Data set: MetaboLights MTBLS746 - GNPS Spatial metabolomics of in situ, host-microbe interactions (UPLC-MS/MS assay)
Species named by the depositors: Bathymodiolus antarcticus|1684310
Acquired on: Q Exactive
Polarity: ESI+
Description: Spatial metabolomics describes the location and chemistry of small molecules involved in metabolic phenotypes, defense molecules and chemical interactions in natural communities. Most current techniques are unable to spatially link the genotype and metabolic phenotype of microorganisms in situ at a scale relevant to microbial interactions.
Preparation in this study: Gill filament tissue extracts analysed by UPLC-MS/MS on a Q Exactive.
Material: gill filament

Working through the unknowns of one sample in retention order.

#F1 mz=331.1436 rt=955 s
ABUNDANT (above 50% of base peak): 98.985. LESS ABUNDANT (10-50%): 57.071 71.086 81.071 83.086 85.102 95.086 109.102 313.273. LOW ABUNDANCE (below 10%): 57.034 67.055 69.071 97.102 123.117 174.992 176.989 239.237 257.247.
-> Small ions: 123.117 C9H15+, 109.102 C8H13+, 95.086 C7H11+, 85.102 C6H13+, 83.086 C6H11+, 81.071 C6H9+, 71.086 C5H11+, 69.071 C5H9+.

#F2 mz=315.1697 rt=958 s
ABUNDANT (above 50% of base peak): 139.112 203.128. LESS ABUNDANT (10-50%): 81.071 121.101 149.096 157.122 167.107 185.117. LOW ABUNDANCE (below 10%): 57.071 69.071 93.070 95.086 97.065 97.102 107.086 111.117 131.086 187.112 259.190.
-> Small ions: 157.122 C9H17O2+, 149.096 C10H13O+, 139.112 C9H15O+, 121.101 C9H13+, 111.117 C8H15+, 97.102 C7H13+, 81.071 C6H9+. Candidate ion formulas, none certain: C14H29NaO4P+ (93% of fragment height).

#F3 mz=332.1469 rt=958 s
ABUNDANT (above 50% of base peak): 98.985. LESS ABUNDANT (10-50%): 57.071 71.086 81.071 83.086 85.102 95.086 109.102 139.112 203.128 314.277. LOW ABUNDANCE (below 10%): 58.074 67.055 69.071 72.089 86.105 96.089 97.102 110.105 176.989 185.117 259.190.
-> Small ions: 139.112 C9H15O+, 109.102 C8H13+, 95.086 C7H11+, 85.102 C6H13+, 83.086 C6H11+, 81.071 C6H9+, 71.086 C5H11+, 69.071 C5H9+.
